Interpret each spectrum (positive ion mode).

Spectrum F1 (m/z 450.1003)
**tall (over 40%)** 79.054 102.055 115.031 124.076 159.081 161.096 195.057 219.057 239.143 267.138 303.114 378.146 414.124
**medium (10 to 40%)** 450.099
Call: Mass differences fit HCl to 414.124. Fragments with one fitting formula: 124.076 C7H10NO+, 102.055 C4H8NO2+, 79.054 C6H7+. No formula scored well. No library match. RT = 9.7 min

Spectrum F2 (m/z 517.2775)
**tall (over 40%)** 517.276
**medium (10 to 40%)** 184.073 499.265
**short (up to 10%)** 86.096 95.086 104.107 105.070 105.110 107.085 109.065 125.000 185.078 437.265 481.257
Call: Mass differences fit 2 H2O to 481.257. Fragments with one fitting formula: 104.107 C5H14NO+, 86.096 C5H12N+. Commonly read as 104.107 (choline), though other structures fit. No formula scored well. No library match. RT = 9.5 min

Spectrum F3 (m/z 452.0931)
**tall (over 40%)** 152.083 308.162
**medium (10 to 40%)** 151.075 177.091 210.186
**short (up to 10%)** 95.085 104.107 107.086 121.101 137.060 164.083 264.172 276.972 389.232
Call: Fragments with one fitting formula: 151.075 C9H11O2+, 137.060 C8H9O2+, 104.107 C5H14NO+. No formula scored well. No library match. RT = 9.4 min

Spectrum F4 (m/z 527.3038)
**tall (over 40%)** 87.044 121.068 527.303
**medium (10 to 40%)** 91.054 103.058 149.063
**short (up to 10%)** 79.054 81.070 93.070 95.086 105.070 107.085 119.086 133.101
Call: Tentative formulas, best first: C28H47O7S+ (score 0.84, explains 100%). If right, neutral C28H46O7S, [M+H]+. If C28H47O7S+: fragments: 149.063 C6H13O2S+, 121.068 C5H13OS+, 119.086 C9H11+, 107.085 C8H11+, 105.070 C8H9+, 103.058 C5H11S+, 95.086 C7H11+, 93.070 C7H9+, 91.054 C7H7+, 87.044 C4H7O2+, 81.070 C6H9+, 79.054 C6H7+. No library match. RT = 9.7 min

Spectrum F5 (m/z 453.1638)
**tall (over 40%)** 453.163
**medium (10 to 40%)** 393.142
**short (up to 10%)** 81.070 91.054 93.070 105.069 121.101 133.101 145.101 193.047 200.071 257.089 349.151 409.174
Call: Mass differences fit CO2 to 409.174, C2H4O2 to 393.142. Fragments with one fitting formula: 105.069 C8H9+, 93.070 C7H9+, 91.054 C7H7+, 81.070 C6H9+. No formula scored well. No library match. RT = 9.2 min

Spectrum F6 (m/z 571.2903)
**tall (over 40%)** 91.054 [C7H7+] 93.070 [C7H9+] 105.070 [C8H9+] 143.085 [C11H11+] 167.086 [C13H11+] 553.277
**medium (10 to 40%)** 79.054 [C6H7+] 81.070 [C6H9+] 95.049 [C6H7O+] 121.065 [C8H9O+] 129.070 [C10H9+] 131.085 [C10H11+] 145.065 [C10H9O+] 155.086 [C12H11+]
Call: Ion formula C32H43O9+; adduct and structure open. (p = 0.96). RT = 9.7 min

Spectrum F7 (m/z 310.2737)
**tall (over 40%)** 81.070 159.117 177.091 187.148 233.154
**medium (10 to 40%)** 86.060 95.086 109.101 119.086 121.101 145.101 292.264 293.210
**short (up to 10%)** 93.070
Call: Ion formula C19H36NO2+; adduct and structure open. Some main peaks are unassigned, so the spectrum may be mixed. RT = 9.7 min

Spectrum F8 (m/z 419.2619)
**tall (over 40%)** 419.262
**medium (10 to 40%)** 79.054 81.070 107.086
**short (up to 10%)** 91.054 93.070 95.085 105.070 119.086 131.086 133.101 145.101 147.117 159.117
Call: Tentative formulas, best first: C25H39O3S+ (score 0.85, explains 100%). If C25H39O3S+: main product ions: 159.117 C12H15+, 147.117 C11H15+, 131.086 C10H11+, 119.086 C9H11+, 107.086 C8H11+, 105.070 C8H9+, 95.085 C7H11+, 93.070 C7H9+, 91.054 C7H7+, 81.070 C6H9+, 79.054 C6H7+. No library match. RT = 9.2 min

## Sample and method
Source given for the study: environmental samples
Instrument: Q Exactive
Method: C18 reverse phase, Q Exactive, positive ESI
Extract: solid phase extraction (PPL), methanol
Material: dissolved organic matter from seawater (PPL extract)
Project: Lab ETNP 2017 and 2018
